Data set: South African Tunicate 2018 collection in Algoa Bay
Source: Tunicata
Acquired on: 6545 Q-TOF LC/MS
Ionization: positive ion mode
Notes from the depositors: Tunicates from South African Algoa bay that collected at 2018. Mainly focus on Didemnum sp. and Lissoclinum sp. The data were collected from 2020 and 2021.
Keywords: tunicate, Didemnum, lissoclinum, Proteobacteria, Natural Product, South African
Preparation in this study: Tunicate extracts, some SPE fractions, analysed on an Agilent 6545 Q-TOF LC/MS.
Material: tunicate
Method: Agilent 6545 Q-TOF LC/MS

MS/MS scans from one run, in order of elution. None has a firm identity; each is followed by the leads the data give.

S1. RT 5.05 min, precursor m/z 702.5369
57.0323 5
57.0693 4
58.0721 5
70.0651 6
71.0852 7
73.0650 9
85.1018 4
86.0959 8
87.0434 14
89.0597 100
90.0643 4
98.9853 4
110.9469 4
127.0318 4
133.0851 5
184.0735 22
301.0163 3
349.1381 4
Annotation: C35H76NO12+; most likely C35H72O12 as [M+NH4]+. No structure assigned.
Peaks:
- m/z 71.0852 C5H11+
- m/z 73.0650 C4H9O+
- m/z 87.0434 C4H7O2+
- m/z 89.0597 C4H9O2+
- m/z 133.0851 C6H13O3+

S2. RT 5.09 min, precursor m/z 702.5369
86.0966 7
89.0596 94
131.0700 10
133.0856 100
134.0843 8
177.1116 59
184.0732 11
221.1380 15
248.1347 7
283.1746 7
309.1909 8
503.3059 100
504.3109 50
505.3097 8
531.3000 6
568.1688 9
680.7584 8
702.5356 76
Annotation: Best ion formula, uncertain: C35H76NO12+.
Chance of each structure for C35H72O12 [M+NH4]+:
- 26% CCCCCCCCCCCCCOCCOCCOCCOCCOCCOCCOCCOCCOCCOCCOCCO
- 4% CCCCCCCCCCCC(C)OCCOCCOCCOCCOCCOCCOCCOCCOCCOCCOCCO (in silico)
- 70% other
Peaks:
- m/z 89.0596 C4H9O2+
- m/z 131.0700 C6H11O3+
- m/z 133.0856 C6H13O3+
- m/z 177.1116 C8H17O4+
- m/z 221.1380 C10H21O5+
- m/z 283.1746 C12H27O7+
- m/z 309.1909 C14H29O7+
- m/z 503.3059 C22H47O12+
- m/z 702.5356 precursor

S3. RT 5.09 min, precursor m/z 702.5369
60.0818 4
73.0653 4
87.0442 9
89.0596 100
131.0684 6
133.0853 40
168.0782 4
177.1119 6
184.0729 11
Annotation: Best ion formula, uncertain: C35H76NO12+.
Chance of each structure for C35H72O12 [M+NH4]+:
- 52% CCCCCCCCCCCCCOCCOCCOCCOCCOCCOCCOCCOCCOCCOCCOCCO
- 48% other
Peaks:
- m/z 87.0442 C4H7O2+
- m/z 89.0596 C4H9O2+
- m/z 133.0853 C6H13O3+
- m/z 177.1119 C8H17O4+

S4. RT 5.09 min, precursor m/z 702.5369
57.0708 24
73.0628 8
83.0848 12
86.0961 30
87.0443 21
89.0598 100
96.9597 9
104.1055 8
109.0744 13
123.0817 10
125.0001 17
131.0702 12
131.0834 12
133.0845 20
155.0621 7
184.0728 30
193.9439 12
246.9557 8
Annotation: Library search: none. No formula scored well. Small ions: 131.0702 C6H11O3+, 89.0598 C4H9O2+, 87.0443 C4H7O2+, 86.0961 C5H12N+, 83.0848 C6H11+.

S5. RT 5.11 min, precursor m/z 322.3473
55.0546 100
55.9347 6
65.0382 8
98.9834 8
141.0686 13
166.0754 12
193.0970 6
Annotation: Best ion formula, uncertain: C22H44N+.
Peaks:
- m/z 55.0546 C4H7+
- m/z 65.0382 C5H5+

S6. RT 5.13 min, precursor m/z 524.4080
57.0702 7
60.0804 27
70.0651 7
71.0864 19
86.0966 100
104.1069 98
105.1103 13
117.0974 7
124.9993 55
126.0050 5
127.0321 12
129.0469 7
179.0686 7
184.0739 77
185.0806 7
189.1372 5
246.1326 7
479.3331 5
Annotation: C27H59NO6P+; most likely C27H58NO6P as [M+H]+. No structure assigned. Likely class: Glycerophospholipids.
Chance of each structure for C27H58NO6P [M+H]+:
- 27% Edelfosine, CCCCCCCCCCCCCCCCCCOCC(COP(=O)([O-])OCC[N+](C)(C)C)OC
- 73% other
Peaks:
- m/z 57.0702 C4H9+
- m/z 60.0804 C3H10N+
- m/z 70.0651 C4H8N+
- m/z 71.0864 C5H11+
- m/z 86.0966 C5H12N+
- m/z 104.1069 C5H14NO+
- m/z 124.9993 C2H6O4P+

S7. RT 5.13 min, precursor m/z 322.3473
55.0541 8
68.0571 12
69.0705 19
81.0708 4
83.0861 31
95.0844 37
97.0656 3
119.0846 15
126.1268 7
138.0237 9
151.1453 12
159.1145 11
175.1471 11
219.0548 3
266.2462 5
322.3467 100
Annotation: Best ion formula, uncertain: C22H44N+. A better scan would help confirm this.

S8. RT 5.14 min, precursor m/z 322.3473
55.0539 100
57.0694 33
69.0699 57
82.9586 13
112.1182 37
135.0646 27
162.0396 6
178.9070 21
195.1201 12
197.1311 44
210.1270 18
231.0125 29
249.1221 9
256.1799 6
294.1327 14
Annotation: Best ion formula, uncertain: C22H44N+. Much of the strong signal is not assigned to this ion.

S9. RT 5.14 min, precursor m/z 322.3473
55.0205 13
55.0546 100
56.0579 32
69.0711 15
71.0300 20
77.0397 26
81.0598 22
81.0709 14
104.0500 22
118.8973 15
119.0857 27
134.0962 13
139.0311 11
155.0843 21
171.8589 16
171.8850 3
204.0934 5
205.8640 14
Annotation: Best ion formula, uncertain: C22H44N+.

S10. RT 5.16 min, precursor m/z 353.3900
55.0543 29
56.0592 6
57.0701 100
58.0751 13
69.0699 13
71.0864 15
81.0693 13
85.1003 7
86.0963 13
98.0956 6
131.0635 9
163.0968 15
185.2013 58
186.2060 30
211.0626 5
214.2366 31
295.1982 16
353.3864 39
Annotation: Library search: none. No formula scored well. Small ions: 86.0963 C5H12N+, 81.0693 C6H9+, 69.0699 C5H9+, 57.0701 C4H9+, 55.0543 C4H7+.

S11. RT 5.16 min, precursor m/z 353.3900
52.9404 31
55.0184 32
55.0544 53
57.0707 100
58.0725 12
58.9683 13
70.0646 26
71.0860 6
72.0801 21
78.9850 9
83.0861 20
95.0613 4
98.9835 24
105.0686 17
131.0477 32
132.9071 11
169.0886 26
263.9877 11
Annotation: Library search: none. No formula scored well. Small ions: 83.0861 C6H11+, 72.0801 C4H10N+, 71.0860 C5H11+, 70.0646 C4H8N+, 55.0544 C4H7+, 55.0184 C3H3O+.

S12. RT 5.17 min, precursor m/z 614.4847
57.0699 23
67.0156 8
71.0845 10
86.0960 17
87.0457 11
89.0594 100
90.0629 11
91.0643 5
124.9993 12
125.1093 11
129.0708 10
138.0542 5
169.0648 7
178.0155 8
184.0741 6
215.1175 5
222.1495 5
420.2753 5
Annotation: C31H68NO10+; most likely C31H64O10 as [M+NH4]+. No structure assigned. Likely class: Organooxygen compounds.
Chance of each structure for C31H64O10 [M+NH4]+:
- 14% CCCCCCCCCCCCCOCCOCCOCCOCCOCCOCCOCCOCCOCCO
- 86% other
Peaks:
- m/z 57.0699 C4H9+
- m/z 71.0845 C5H11+
- m/z 89.0594 C4H9O2+
- m/z 169.0648 C12H9O+
- m/z 222.1495 C13H20NO2+

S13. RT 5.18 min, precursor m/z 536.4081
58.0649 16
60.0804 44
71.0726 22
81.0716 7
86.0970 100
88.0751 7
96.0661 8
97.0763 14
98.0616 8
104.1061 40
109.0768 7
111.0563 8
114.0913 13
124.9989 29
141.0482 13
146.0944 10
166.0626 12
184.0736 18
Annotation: C28H59NO6P+; most likely C28H58NO6P as [M+H]+. No structure assigned. Likely class: Glycerophospholipids.
Chance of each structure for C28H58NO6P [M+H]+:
- 6% CCCCCCCCCCCCCCCCCCOCC(CP(=O)([O-])OCC[N+](C)(C)C)OC(C)=O
- 5% CCCCCCCCCCCCC=CCCCCCOCC(COP(=O)([O-])OCC[N+](C)(C)C)OC
- 89% other
Peaks:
- m/z 58.0649 C3H8N+
- m/z 60.0804 C3H10N+
- m/z 86.0970 C5H12N+
- m/z 88.0751 C4H10NO+
- m/z 104.1061 C5H14NO+
- m/z 114.0913 C6H12NO+
- m/z 124.9989 C2H6O4P+
- m/z 166.0626 C5H13NO3P+

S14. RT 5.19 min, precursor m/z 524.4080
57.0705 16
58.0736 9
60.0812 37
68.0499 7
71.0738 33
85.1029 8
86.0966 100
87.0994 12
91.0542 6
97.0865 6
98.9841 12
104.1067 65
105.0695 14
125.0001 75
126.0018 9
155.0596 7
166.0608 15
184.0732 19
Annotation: C27H59NO6P+; most likely C27H58NO6P as [M+H]+. No structure assigned. Likely class: Glycerophospholipids.
Chance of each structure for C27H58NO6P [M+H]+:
- 27% Edelfosine, CCCCCCCCCCCCCCCCCCOCC(COP(=O)([O-])OCC[N+](C)(C)C)OC
- 73% other
Peaks:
- m/z 57.0705 C4H9+
- m/z 60.0812 C3H10N+
- m/z 68.0499 C4H6N+
- m/z 86.0966 C5H12N+
- m/z 91.0542 C7H7+
- m/z 98.9841 H4O4P+
- m/z 104.1067 C5H14NO+
- m/z 105.0695 C8H9+
- m/z 125.0001 C2H6O4P+

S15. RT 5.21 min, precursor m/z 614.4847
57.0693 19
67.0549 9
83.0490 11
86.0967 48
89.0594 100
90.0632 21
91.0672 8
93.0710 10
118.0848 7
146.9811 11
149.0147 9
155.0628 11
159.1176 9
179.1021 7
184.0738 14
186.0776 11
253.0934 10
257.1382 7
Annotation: Best ion formula, uncertain: C31H68NO10+.
Peaks:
- m/z 57.0693 C4H9+
- m/z 67.0549 C5H7+
- m/z 83.0490 C5H7O+
- m/z 89.0594 C4H9O2+
- m/z 159.1176 C12H15+
- m/z 257.1382 C13H21O5+

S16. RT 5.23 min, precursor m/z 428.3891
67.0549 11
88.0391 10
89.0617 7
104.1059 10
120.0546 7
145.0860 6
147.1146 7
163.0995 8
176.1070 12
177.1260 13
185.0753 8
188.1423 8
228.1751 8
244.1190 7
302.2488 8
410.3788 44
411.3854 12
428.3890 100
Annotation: Best ion formula, uncertain: C29H50NO+.

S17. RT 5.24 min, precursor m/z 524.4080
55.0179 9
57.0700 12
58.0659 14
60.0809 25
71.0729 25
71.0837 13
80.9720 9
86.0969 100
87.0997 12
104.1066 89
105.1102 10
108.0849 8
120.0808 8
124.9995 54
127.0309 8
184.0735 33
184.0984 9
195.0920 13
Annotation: C27H59NO6P+; most likely C27H58NO6P as [M+H]+. No structure assigned. Likely class: Glycerophospholipids.
Chance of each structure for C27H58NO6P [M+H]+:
- 27% Edelfosine, CCCCCCCCCCCCCCCCCCOCC(COP(=O)([O-])OCC[N+](C)(C)C)OC
- 73% other
Peaks:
- m/z 55.0179 C3H3O+
- m/z 57.0700 C4H9+
- m/z 58.0659 C3H8N+
- m/z 60.0809 C3H10N+
- m/z 86.0969 C5H12N+
- m/z 104.1066 C5H14NO+
- m/z 120.0808 C8H10N+
- m/z 124.9995 C2H6O4P+

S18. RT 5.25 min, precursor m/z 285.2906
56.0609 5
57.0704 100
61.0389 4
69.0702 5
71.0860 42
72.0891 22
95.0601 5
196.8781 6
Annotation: C17H37N2O+; most likely C17H36N2O as [M+H]+. No structure assigned.
Chance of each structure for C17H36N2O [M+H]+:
- 14% N-[3-(Dimethylamino)propyl]dodecanamide, CCCCCCCCCCCC(=O)NCCCN(C)C
- 86% other
Peaks:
- m/z 57.0704 C4H9+
- m/z 69.0702 C5H9+
- m/z 71.0860 C5H11+

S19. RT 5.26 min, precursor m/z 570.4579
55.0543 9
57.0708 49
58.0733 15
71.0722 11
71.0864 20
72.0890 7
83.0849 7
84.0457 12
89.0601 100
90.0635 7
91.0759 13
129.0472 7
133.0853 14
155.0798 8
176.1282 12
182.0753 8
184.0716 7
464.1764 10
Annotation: C29H64NO9+; most likely C29H60O9 as [M+NH4]+. No structure assigned. Likely class: Organooxygen compounds.
Chance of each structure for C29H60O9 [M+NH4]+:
- 20% CCCCCCCCCCCCCOCCOCCOCCOCCOCCOCCOCCOCCO
- 80% other
Peaks:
- m/z 55.0543 C4H7+
- m/z 57.0708 C4H9+
- m/z 71.0864 C5H11+
- m/z 83.0849 C6H11+
- m/z 89.0601 C4H9O2+
- m/z 91.0759 C4H11O2+
- m/z 133.0853 C6H13O3+
- m/z 176.1282 C8H18NO3+

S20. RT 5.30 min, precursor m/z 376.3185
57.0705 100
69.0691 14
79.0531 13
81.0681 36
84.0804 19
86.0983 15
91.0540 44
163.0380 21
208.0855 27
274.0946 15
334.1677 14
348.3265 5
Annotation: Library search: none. No formula scored well. Small ions: 91.0540 C7H7+, 84.0804 C5H10N+, 57.0705 C4H9+.

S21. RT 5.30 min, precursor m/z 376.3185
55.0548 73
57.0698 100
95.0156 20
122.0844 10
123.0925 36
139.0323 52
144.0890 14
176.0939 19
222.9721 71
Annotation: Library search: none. No formula scored well. Small ions: 57.0698 C4H9+, 55.0548 C4H7+.

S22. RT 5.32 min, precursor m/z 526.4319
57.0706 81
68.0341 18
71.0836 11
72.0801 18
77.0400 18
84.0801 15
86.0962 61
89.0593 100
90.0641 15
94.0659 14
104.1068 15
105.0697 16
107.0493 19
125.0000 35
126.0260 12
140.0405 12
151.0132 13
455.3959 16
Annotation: Best ion formula, uncertain: C27H60NO8+. A better scan would help confirm this.
Peaks:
- m/z 57.0706 C4H9+
- m/z 105.0697 C8H9+
- m/z 107.0493 C7H7O+

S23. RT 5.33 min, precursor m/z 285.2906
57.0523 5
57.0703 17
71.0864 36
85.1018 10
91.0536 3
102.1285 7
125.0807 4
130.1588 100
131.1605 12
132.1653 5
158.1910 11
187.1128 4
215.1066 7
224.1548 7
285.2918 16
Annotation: C17H37N2O+; most likely C17H36N2O as [M+H]+. No structure assigned. A better scan would help confirm this.
Chance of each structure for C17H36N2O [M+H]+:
- 5% 1,3-dioctylurea, CCCCCCCCNC(=O)NCCCCCCCC
- 3% 1-(2-ethylhexyl)-3-octylurea, CCCCCCCCNC(=O)NCC(CC)CCCC
- 3% 1,3-bis(2-ethylhexyl)urea, CCCCC(CC)CNC(=O)NCC(CC)CCCC
- 89% other
Peaks:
- m/z 57.0703 C4H9+
- m/z 71.0864 C5H11+
- m/z 85.1018 C6H13+
- m/z 102.1285 C6H16N+
- m/z 130.1588 C8H20N+
- m/z 158.1910 C10H24N+
- m/z 285.2918 precursor

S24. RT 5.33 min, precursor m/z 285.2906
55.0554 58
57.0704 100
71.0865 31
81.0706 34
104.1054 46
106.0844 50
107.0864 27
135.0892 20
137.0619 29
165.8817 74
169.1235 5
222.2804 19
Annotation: Best ion formula, uncertain: C17H37N2O+. A better scan would help confirm this.

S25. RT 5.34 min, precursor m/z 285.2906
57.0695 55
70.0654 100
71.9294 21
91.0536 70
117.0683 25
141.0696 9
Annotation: Best ion formula, uncertain: C17H37N2O+.
Chance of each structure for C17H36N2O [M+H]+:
- 11% 5-amino-2-dodecylpiperidin-4-ol, CCCCCCCCCCCCC1CC(O)C(N)CN1
- 89% other
Peaks:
- m/z 57.0695 C4H9+
- m/z 70.0654 C4H8N+
- m/z 91.0536 C7H7+
